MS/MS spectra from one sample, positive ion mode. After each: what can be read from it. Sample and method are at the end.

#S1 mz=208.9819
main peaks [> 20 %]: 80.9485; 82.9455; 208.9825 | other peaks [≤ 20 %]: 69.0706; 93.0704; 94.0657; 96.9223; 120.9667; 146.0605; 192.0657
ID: Ion formula C3H7NaO7P+; adduct and structure open. This ion alone may not settle the call. Retention time: 0.4 min.

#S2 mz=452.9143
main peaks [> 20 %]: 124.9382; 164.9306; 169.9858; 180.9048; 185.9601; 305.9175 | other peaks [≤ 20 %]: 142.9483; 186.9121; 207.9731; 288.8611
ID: Likely inorganic or metal-containing ion. Confidence 0.80. Retention time: 0.4 min.

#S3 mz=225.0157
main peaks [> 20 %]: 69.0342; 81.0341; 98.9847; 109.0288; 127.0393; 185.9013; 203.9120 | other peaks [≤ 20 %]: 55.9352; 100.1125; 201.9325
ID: Best ion formula, uncertain: C6H10O7P+. Confidence 0.71. Retention time: 0.5 min.
Peaks: m/z 69.0342 C4H5O+; m/z 81.0341 C5H5O+; m/z 98.9847 H4O4P+; m/z 109.0288 C6H5O2+; m/z 127.0393 C6H7O3+ loss of H3PO4

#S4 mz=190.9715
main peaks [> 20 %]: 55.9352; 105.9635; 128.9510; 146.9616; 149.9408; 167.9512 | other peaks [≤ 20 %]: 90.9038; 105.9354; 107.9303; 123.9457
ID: Likely inorganic or metal-containing ion. Confidence 0.80. Retention time: 0.5 min.

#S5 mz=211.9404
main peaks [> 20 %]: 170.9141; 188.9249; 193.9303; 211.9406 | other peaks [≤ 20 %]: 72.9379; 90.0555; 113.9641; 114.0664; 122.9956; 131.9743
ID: Likely inorganic or metal-containing ion. Confidence 0.80. Retention time: 0.7 min.

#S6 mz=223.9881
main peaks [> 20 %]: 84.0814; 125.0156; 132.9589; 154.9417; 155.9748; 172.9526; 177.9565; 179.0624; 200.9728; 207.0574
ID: Likely inorganic or metal-containing ion. Confidence 0.80. Retention time: 0.8 min.

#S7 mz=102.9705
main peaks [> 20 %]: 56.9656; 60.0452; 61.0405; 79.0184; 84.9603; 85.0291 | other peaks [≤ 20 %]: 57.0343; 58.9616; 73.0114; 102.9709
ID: Losses from the precursor: H2O to 84.9603, CH2O2 to 56.9656. Retention time: 1.1 min.

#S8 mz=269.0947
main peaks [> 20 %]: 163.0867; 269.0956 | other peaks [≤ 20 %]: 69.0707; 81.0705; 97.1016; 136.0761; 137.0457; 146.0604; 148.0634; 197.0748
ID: Ion C12H17N2O3S+, likely [M+H]+ of C12H16N2O3S; structure open. Confidence 0.82. Retention time: 1.3 min.
Peaks: m/z 69.0707 C5H9+; m/z 81.0705 C6H9+; m/z 97.1016 C7H13+; m/z 136.0761 C8H10NO+; m/z 146.0604 C9H8NO+; m/z 148.0634 C8H8N2O+•; m/z 163.0867 C9H11N2O+; m/z 197.0748 C9H13N2OS+ loss of C3H4O2; m/z 269.0956 precursor

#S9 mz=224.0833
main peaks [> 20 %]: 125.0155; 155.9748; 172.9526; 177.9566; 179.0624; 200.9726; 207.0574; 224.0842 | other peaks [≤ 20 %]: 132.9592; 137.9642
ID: Ion formula C12H15ClNO+; adduct and structure open. A better scan would help confirm this. Some main peaks are unassigned, so the spectrum may be mixed. Retention time: 1.5 min.

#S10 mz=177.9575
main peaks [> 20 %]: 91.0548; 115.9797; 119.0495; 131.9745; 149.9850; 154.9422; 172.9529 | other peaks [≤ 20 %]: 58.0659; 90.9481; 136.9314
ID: Likely inorganic or metal-containing ion. Confidence 0.80. Retention time: 1.5 min.

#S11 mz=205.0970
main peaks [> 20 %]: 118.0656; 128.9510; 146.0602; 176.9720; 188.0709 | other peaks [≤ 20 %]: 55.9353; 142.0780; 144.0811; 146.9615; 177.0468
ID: Likely Tryptophan, NC(Cc1c[nH]c2ccccc12)C(=O)O (C11H12N2O2, [M+H]+). Class: Indoles and derivatives. Confidence 0.82. Retention time: 1.7 min.
Candidates for C11H12N2O2 [M+H]+, with the chance of each: Tryptophan, NC(Cc1c[nH]c2ccccc12)C(=O)O 82%; other 18%
Peaks: m/z 118.0656 C8H8N+ (piece *c1c[nH]c2ccccc12); m/z 144.0811 C10H10N+ loss of CH3NO2; m/z 146.0602 C9H8NO+ loss of C2H5NO; m/z 188.0709 C11H10NO2+ loss of NH3

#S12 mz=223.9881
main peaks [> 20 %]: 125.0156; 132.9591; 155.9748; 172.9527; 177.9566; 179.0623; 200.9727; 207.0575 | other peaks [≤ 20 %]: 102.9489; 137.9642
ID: Likely inorganic or metal-containing ion. Confidence 0.80. Retention time: 1.7 min.

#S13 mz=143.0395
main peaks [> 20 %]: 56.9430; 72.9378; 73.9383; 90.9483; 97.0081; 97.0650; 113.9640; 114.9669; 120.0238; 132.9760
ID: Fragments with one fitting formula: 97.0650 C6H9O+. Retention time: 1.8 min.

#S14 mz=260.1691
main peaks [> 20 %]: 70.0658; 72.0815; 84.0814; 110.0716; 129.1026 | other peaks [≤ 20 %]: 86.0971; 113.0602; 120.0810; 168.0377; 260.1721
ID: Fragments with one fitting formula: 113.0602 C6H9O2+, 86.0971 C5H12N+, 84.0814 C5H10N+, 72.0815 C4H10N+, 70.0658 C4H8N+. Commonly read as 86.0971 (leucine or isoleucine immonium), 84.0814 (lysine or pipecolate immonium), 70.0658 (proline immonium), though other structures fit. Retention time: 2.1 min.

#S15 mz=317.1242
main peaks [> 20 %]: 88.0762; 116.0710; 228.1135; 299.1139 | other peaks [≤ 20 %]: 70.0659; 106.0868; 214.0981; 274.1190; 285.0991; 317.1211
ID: Ion C15H17N4O4+, likely [M+H]+ of C15H16N4O4; structure open. A better scan would help confirm this. Confidence 0.73. Retention time: 2.4 min.
Peaks: m/z 70.0659 C4H8N+; m/z 88.0762 C4H10NO+; m/z 116.0710 C5H10NO2+; m/z 214.0981 C12H12N3O+; m/z 228.1135 C13H14N3O+ loss of C2H3NO3; m/z 274.1190 C14H16N3O3+ loss of HNCO; m/z 285.0991 C14H13N4O3+ loss of CH4O; m/z 299.1139 C15H15N4O3+ loss of H2O

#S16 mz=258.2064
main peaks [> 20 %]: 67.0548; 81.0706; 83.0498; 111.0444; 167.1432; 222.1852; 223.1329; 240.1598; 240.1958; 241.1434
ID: Best ion formula, uncertain: C14H28NO3+. Confidence 0.62. Retention time: 2.4 min.
Peaks: m/z 67.0548 C5H7+; m/z 81.0706 C6H9+; m/z 83.0498 C5H7O+; m/z 111.0444 C6H7O2+; m/z 167.1432 C11H19O+ loss of C3H9NO2; m/z 222.1852 C14H24NO+ loss of 2 H2O; m/z 240.1958 C14H26NO2+ loss of H2O

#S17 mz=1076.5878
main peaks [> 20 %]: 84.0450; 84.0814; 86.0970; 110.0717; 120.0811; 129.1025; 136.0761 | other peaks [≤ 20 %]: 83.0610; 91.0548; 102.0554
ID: Fragments with one fitting formula: 136.0761 C8H10NO+, 129.1025 C6H13N2O+, 120.0811 C8H10N+, 110.0717 C5H8N3+, 102.0554 C4H8NO2+, 91.0548 C7H7+, 86.0970 C5H12N+, 84.0814 C5H10N+, 84.0450 C4H6NO+, 83.0610 C4H7N2+. Commonly read as 136.0761 (tyrosine immonium), 120.0811 (phenylalanine immonium), 110.0717 (histidine immonium), though other structures fit. Retention time: 2.5 min.

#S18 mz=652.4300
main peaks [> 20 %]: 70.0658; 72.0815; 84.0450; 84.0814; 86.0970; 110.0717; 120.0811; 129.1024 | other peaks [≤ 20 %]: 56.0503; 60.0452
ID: Tentative formulas, best first: C38H58N3O6+ 0.15. Fragments with one fitting formula: 120.0811 C8H10N+, 110.0717 C5H8N3+, 86.0970 C5H12N+, 84.0814 C5H10N+, 84.0450 C4H6NO+, 72.0815 C4H10N+, 70.0658 C4H8N+, 60.0452 C2H6NO+, 56.0503 C3H6N+. Commonly read as 120.0811 (phenylalanine immonium), 110.0717 (histidine immonium), 86.0970 (leucine or isoleucine immonium), though other structures fit. Retention time: 2.5 min.

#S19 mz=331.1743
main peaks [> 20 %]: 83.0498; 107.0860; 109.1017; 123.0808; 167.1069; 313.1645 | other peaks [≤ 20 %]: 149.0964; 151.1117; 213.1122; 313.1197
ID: Ion formula C16H27O7+; adduct and structure open. Confidence 0.96. Retention time: 2.5 min.
Peaks: m/z 83.0498 C5H7O+; m/z 107.0860 C8H11+; m/z 109.1017 C8H13+; m/z 123.0808 C8H11O+; m/z 149.0964 C10H13O+; m/z 151.1117 C10H15O+; m/z 167.1069 C10H15O2+; m/z 213.1122 C11H17O4+

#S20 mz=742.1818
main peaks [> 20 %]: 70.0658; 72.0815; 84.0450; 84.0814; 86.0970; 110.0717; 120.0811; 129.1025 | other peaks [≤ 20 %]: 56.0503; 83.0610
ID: Fragments with one fitting formula: 129.1025 C6H13N2O+, 120.0811 C8H10N+, 110.0717 C5H8N3+, 86.0970 C5H12N+, 84.0814 C5H10N+, 84.0450 C4H6NO+, 83.0610 C4H7N2+, 72.0815 C4H10N+, 70.0658 C4H8N+, 56.0503 C3H6N+. Commonly read as 120.0811 (phenylalanine immonium), 110.0717 (histidine immonium), 86.0970 (leucine or isoleucine immonium), though other structures fit. Retention time: 2.5 min.

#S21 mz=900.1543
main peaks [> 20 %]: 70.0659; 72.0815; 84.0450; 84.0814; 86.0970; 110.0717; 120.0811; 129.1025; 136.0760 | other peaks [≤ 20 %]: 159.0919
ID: Fragments with one fitting formula: 159.0919 C10H11N2+, 136.0760 C8H10NO+, 129.1025 C6H13N2O+, 120.0811 C8H10N+, 110.0717 C5H8N3+, 86.0970 C5H12N+, 84.0814 C5H10N+, 84.0450 C4H6NO+, 72.0815 C4H10N+, 70.0659 C4H8N+. Commonly read as 136.0760 (tyrosine immonium), 120.0811 (phenylalanine immonium), 110.0717 (histidine immonium), though other structures fit. Retention time: 2.5 min.

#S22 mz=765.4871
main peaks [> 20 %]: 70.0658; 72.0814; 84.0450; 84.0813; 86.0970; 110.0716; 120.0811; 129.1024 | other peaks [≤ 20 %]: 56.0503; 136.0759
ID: Fragments with one fitting formula: 120.0811 C8H10N+, 110.0716 C5H8N3+, 86.0970 C5H12N+, 84.0813 C5H10N+, 84.0450 C4H6NO+, 72.0814 C4H10N+, 70.0658 C4H8N+, 56.0503 C3H6N+. Commonly read as 120.0811 (phenylalanine immonium), 110.0716 (histidine immonium), 86.0970 (leucine or isoleucine immonium), though other structures fit. Retention time: 2.5 min.

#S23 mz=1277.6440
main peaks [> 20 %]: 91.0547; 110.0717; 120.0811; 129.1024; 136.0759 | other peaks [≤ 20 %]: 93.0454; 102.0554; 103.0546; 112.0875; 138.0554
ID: Fragments with one fitting formula: 138.0554 C7H8NO2+, 120.0811 C8H10N+, 112.0875 C5H10N3+, 110.0717 C5H8N3+, 103.0546 C8H7+, 102.0554 C4H8NO2+, 93.0454 C5H5N2+, 91.0547 C7H7+. Commonly read as 120.0811 (phenylalanine immonium), 110.0717 (histidine immonium), 91.0547 (benzyl or tropylium), though other structures fit. Retention time: 2.6 min.

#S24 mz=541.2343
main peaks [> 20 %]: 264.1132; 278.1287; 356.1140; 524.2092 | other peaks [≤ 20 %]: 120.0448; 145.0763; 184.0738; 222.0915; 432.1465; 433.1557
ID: Fragments with one fitting formula: 145.0763 C9H9N2+. Retention time: 2.6 min.

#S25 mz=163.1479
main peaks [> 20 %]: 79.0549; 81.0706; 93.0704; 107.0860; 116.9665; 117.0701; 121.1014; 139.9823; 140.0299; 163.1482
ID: Ion formula C12H19+; adduct and structure open. Confidence 0.96. Retention time: 2.6 min.
Peaks: m/z 79.0549 C6H7+ loss of C6H12; m/z 81.0706 C6H9+ loss of C6H10; m/z 93.0704 C7H9+ loss of C5H10; m/z 107.0860 C8H11+ loss of C4H8; m/z 121.1014 C9H13+ loss of C3H6; m/z 163.1482 precursor

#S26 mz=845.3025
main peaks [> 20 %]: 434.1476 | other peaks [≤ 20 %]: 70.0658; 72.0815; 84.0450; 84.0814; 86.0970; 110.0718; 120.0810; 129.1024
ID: Likely Coelenteramide, O=C(Cc1ccc(O)cc1)Nc1ncc(-c2ccc(O)cc2)nc1Cc1ccccc1 (C25H21N3O3, [2M+Na]+). Class: Benzene and substituted derivatives. This ion alone may not settle the call. Confidence 0.87. Retention time: 2.7 min.
Peaks: m/z 70.0658 C4H8N+; m/z 72.0815 C4H10N+; m/z 84.0450 C4H6NO+; m/z 84.0814 C5H10N+; m/z 86.0970 C5H12N+; m/z 110.0718 C5H8N3+; m/z 120.0810 C8H10N+; m/z 129.1024 C6H13N2O+

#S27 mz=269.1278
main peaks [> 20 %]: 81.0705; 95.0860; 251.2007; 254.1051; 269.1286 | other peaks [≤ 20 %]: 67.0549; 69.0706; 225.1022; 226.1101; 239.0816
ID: Best ion formula, uncertain: C16H17N2O2+. This spectrum alone may not be enough to confirm it. Confidence 0.64. Retention time: 2.7 min.
Peaks: m/z 67.0549 C5H7+; m/z 69.0706 C5H9+; m/z 81.0705 C6H9+; m/z 95.0860 C7H11+; m/z 225.1022 C14H13N2O+ loss of C2H4O; m/z 226.1101 C14H14N2O+•; m/z 239.0816 C14H11N2O2+ loss of C2H6; m/z 254.1051 C15H14N2O2+•; m/z 269.1286 precursor

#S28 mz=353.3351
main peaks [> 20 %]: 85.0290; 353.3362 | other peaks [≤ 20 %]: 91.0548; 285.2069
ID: Fragments with one fitting formula: 91.0548 C7H7+, 85.0290 C4H5O2+. Retention time: 2.8 min.

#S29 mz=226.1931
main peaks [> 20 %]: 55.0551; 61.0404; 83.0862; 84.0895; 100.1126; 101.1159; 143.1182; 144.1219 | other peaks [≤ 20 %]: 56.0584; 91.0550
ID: Fragments with one fitting formula: 100.1126 C6H14N+, 83.0862 C6H11+, 55.0551 C4H7+. Retention time: 2.8 min.

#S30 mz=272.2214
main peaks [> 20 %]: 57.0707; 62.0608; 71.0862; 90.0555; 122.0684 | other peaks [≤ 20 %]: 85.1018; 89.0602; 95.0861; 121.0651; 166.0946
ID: Ion C15H30NO3+, likely [M+H]+ of C15H29NO3; structure open. Class: Carboxylic acids and derivatives. Confidence 0.93. Retention time: 3.0 min.
Candidates for C15H29NO3 [M+H]+, with the chance of each: 2-(dodecanoylamino)propanoic acid, CCCCCCCCCCCC(=O)NC(C)C(=O)O 18%; N-Dodecanoyl-N-methylglycine, CCCCCCCCCCCC(=O)N(C)CC(=O)O 12%; other 70%
Peaks: m/z 57.0707 C4H9+; m/z 62.0608 C2H8NO+; m/z 71.0862 C5H11+; m/z 85.1018 C6H13+; m/z 90.0555 C3H8NO2+; m/z 95.0861 C7H11+; m/z 121.0651 C8H9O+

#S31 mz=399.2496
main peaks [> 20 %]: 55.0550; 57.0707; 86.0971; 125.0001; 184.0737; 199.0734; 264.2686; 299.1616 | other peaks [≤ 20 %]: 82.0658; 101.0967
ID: Fragments with one fitting formula: 101.0967 C6H13O+, 86.0971 C5H12N+, 82.0658 C5H8N+, 57.0707 C4H9+, 55.0550 C4H7+. Retention time: 3.1 min.

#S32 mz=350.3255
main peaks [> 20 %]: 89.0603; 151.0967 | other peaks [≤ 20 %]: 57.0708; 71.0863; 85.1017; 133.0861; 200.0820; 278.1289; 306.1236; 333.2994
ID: Tentatively 2-[2-(2-tridecoxyethoxy)ethoxy]ethanol, CCCCCCCCCCCCCOCCOCCOCCO or a related isomer (C19H40O4, [M+NH4]+). Class: Organooxygen compounds. Confidence 0.54. Retention time: 3.2 min.
Candidates for C19H40O4 [M+NH4]+, with the chance of each: 2-[2-(2-tridecoxyethoxy)ethoxy]ethanol, CCCCCCCCCCCCCOCCOCCOCCO 54%; 2-[2-(2-tridecan-2-yloxyethoxy)ethoxy]ethanol, CCCCCCCCCCCC(C)OCCOCCOCCO 5%; 2-[2-[2-(11-methyldodecoxy)ethoxy]ethoxy]ethanol, CC(C)CCCCCCCCCCOCCOCCOCCO 4%; other 37%
Peaks: m/z 57.0708 C4H9+; m/z 71.0863 C5H11+; m/z 85.1017 C6H13+; m/z 151.0967 C6H15O4+

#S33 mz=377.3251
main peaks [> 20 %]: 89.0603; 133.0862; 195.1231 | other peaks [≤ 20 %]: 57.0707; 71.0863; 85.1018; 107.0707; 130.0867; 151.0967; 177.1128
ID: Tentatively 2-[2-[2-(2-tridecoxyethoxy)ethoxy]ethoxy]ethanol, CCCCCCCCCCCCCOCCOCCOCCOCCO or a related isomer (C21H44O5, [M+H]+). Class: Organooxygen compounds. Confidence 0.58. Retention time: 3.2 min.
Candidates for C21H44O5 [M+H]+, with the chance of each: 2-[2-[2-(2-tridecoxyethoxy)ethoxy]ethoxy]ethanol, CCCCCCCCCCCCCOCCOCCOCCOCCO 58%; other 42%
Peaks: m/z 57.0707 C4H9+; m/z 71.0863 C5H11+; m/z 85.1018 C6H13+; m/z 107.0707 C4H11O3+; m/z 151.0967 C6H15O4+; m/z 195.1231 C8H19O5+

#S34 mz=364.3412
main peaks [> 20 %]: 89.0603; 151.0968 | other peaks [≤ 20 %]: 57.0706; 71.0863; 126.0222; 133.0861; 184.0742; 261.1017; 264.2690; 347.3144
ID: Tentatively 2-[2-(2-tetradecoxyethoxy)ethoxy]ethanol, CCCCCCCCCCCCCCOCCOCCOCCO or a related isomer (C20H42O4, [M+NH4]+). Class: Organooxygen compounds. Confidence 0.56. Retention time: 3.3 min.
Candidates for C20H42O4 [M+NH4]+, with the chance of each: 2-[2-(2-tetradecoxyethoxy)ethoxy]ethanol, CCCCCCCCCCCCCCOCCOCCOCCO 56%; other 44%
Peaks: m/z 57.0706 C4H9+; m/z 71.0863 C5H11+; m/z 151.0968 C6H15O4+; m/z 264.2690 C18H34N+

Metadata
Species: Mus musculus
Instrument: Q Exactive Plus
Preparation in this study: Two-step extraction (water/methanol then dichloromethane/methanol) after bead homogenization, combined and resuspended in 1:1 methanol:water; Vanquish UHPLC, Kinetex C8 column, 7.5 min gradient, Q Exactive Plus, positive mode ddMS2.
Latitude and longitude as deposited: 35.19 N, 97.44 W
Method: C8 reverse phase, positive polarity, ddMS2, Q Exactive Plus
Treatment: uninfected control
Extract: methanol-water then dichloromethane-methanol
Health: healthy
Material: lung tissue
Data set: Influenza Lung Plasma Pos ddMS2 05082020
